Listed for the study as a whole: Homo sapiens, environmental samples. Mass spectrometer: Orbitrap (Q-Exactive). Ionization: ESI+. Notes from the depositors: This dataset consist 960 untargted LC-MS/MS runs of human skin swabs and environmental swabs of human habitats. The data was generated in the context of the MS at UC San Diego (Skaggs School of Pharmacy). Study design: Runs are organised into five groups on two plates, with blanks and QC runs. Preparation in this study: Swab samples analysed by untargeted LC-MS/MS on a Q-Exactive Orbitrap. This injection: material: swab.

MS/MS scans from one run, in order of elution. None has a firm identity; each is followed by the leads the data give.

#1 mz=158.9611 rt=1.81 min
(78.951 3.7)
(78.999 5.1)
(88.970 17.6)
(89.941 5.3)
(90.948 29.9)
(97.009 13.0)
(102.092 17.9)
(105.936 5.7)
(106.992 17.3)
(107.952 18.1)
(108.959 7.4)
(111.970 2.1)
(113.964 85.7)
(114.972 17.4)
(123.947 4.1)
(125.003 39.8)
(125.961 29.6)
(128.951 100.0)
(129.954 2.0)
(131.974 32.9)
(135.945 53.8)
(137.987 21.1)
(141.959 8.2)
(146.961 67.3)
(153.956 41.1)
Reads as inorganic or metal-containing ion.

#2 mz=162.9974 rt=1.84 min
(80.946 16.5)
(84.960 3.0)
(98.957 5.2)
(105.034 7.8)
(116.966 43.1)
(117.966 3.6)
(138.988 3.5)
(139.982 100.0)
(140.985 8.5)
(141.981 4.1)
Reads as inorganic or metal-containing ion.

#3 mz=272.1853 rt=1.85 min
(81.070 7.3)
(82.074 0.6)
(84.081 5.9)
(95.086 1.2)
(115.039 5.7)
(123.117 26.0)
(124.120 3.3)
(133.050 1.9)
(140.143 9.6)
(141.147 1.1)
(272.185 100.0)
[M+H]+ of C14H25NO4; a weak lead is COC(=O)CCC(=O)OC1CC(C)(C)NC(C)(C)C1 or something close to it.
Peaks: 81.070 C6H9+; 84.081 C5H10N+; 95.086 C7H11+; 115.039 C5H7O3+; 133.050 C5H9O4+; 140.143 C9H18N+; 272.185 C14H26NO4+ precursor
Chance of each structure for C14H25NO4 [M+H]+: COC(=O)CCC(=O)OC1CC(C)(C)NC(C)(C)C1 0.28; CC1(C)CC(OC(=O)CCCC(=O)O)CC(C)(C)N1 0.28; other 0.44

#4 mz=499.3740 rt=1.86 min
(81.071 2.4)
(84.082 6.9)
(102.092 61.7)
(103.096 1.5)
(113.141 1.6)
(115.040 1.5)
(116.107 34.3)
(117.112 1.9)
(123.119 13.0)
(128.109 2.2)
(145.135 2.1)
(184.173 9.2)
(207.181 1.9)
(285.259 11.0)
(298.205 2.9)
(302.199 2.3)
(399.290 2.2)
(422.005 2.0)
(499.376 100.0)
Fragments with one fitting formula: 116.107 C6H14NO+, 102.092 C5H12NO+.

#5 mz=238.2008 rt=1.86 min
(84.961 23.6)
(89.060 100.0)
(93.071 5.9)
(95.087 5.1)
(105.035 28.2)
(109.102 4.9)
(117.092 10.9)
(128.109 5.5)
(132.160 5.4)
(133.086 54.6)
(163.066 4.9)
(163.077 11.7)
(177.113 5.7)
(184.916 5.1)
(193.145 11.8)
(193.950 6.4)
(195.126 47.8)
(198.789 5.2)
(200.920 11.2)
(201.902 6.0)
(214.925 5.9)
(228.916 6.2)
Likely formula C11H24O4 ([M+NH4]+, ion C11H28NO4+). Much of the strong signal is not assigned to this ion.

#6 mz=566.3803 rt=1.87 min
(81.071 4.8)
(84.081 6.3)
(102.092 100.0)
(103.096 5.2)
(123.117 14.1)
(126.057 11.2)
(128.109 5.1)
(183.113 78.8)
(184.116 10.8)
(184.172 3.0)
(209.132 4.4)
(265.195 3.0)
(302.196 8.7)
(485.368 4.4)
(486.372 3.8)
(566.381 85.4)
Fragments with one fitting formula: 102.092 C5H12NO+, 84.081 C5H10N+.

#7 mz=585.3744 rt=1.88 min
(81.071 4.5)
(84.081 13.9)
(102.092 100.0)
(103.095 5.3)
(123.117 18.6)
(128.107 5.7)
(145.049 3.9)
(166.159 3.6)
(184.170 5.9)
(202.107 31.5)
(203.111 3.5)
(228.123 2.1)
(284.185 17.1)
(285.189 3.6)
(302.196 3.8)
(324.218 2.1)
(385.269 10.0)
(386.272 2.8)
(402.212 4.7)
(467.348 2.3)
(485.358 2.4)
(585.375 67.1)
Best ion formula, uncertain: C30H53N2O9+.
Peaks: 81.071 C6H9+; 84.081 C5H10N+; 102.092 C5H12NO+; 128.107 C7H14NO+; 184.170 C11H22NO+; 202.107 C9H16NO4+; 284.185 C15H26NO4+; 385.269 C20H37N2O5+; 402.212 C19H32NO8+; 585.375 C30H53N2O9+ precursor
Chance of each structure for C30H52N2O9 [M+H]+: CC1(C)CC(OC(=O)CCC(=O)OC2CC(C)(C)N(CCOC(=O)CCC(=O)O)C(C)(C)C2)CC(C)(C)N1CCO (in silico) 0.10; other 0.90

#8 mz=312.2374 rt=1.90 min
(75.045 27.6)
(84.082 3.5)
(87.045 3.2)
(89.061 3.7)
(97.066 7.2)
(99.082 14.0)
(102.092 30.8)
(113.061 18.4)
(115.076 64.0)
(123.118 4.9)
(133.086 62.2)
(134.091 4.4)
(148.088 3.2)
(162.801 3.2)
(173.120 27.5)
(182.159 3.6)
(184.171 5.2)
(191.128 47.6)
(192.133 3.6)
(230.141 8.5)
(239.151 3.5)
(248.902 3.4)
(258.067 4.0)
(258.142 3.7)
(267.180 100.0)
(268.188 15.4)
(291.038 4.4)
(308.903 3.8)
Best ion formula, uncertain: C14H34NO6+. This scan alone may not settle the call.
Peaks: 75.045 C3H7O2+; 115.076 C6H11O2+; 133.086 C6H13O3+; 267.180 C12H27O6+ (loss of C2H7N)

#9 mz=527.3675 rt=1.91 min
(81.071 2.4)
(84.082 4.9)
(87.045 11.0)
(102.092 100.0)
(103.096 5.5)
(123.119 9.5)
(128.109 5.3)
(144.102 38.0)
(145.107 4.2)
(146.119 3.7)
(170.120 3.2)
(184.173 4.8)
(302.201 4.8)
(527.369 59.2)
Fragments with one fitting formula: 102.092 C5H12NO+, 87.045 C4H7O2+.

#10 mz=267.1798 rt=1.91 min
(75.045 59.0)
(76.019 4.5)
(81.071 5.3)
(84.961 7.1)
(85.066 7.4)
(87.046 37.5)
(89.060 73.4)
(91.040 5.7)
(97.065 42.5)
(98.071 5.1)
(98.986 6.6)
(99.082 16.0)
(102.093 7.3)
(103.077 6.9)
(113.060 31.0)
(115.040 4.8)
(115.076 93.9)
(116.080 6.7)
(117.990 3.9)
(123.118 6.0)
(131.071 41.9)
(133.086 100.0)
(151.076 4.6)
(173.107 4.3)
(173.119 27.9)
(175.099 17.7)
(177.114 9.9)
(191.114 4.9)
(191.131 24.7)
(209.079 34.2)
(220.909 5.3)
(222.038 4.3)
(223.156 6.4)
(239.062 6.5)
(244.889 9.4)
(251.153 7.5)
Best ion formula, uncertain: C12H27O6+.
Peaks: 85.066 C5H9O+; 89.060 C4H9O2+; 97.065 C6H9O+; 99.082 C6H11O+; 103.077 C5H11O2+; 113.060 C6H9O2+; 115.076 C6H11O2+; 131.071 C6H11O3+; 133.086 C6H13O3+; 151.076 C9H11O2+

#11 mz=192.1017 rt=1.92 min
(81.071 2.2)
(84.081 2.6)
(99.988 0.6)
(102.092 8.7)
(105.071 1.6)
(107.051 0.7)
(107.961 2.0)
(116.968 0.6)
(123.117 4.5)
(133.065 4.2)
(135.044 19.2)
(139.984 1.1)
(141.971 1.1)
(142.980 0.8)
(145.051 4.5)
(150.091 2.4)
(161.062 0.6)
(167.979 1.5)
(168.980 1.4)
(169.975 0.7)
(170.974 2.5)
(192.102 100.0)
Ion formula C11H14NO2+; adduct and structure open. This scan alone may not settle the call.
Peaks: 84.081 C5H10N+; 133.065 C9H9O+ (loss of C2H5NO); 135.044 C8H7O2+ (loss of C3H7N); 150.091 C9H12NO+ (loss of C2H2O); 192.102 C11H14NO2+ precursor

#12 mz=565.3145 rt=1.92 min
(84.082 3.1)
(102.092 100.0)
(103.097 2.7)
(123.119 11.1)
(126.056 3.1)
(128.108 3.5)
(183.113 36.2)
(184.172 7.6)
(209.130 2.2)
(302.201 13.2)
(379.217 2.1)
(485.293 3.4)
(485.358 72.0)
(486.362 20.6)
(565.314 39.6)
Precursor loses SO3 to 485.358. Fragments with one fitting formula: 102.092 C5H12NO+.

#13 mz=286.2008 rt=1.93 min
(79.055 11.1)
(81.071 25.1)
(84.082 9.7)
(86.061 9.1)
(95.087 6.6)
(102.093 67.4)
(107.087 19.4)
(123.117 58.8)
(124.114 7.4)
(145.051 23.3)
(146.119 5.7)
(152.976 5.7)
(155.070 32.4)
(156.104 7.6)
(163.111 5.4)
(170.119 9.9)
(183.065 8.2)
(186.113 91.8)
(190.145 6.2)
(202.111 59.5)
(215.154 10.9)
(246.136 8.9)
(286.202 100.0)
Best ion formula, uncertain: C15H28NO4+.

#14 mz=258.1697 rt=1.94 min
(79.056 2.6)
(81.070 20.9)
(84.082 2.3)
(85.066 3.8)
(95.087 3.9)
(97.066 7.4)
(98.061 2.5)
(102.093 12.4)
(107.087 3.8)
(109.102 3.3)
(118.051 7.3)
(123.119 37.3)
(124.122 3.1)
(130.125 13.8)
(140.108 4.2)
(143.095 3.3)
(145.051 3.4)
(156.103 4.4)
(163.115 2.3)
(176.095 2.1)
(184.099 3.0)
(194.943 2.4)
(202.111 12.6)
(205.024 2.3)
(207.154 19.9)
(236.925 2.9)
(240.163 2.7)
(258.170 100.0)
Best ion formula, uncertain: C13H24NO4+. This scan alone may not settle the call.

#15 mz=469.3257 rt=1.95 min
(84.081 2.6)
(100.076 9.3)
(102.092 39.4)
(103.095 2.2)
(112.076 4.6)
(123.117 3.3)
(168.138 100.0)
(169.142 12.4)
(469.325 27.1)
Fragments with one fitting formula: 102.092 C5H12NO+, 100.076 C5H10NO+. Candidate ion formulas, none certain: C25H45N2O6+ 0.12.

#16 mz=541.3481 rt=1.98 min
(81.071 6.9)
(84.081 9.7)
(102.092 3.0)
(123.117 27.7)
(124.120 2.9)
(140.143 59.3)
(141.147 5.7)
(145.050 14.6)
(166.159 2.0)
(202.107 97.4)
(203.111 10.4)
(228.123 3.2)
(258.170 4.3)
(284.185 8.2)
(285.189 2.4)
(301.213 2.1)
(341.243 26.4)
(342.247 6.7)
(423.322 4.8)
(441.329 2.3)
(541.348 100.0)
Best ion formula, uncertain: C28H49N2O8+.
Peaks: 81.071 C6H9+; 84.081 C5H10N+; 140.143 C9H18N+; 145.050 C6H9O4+; 202.107 C9H16NO4+; 258.170 C13H24NO4+; 284.185 C15H26NO4+; 341.243 C18H33N2O4+; 423.322 C24H43N2O4+; 541.348 C28H49N2O8+ precursor
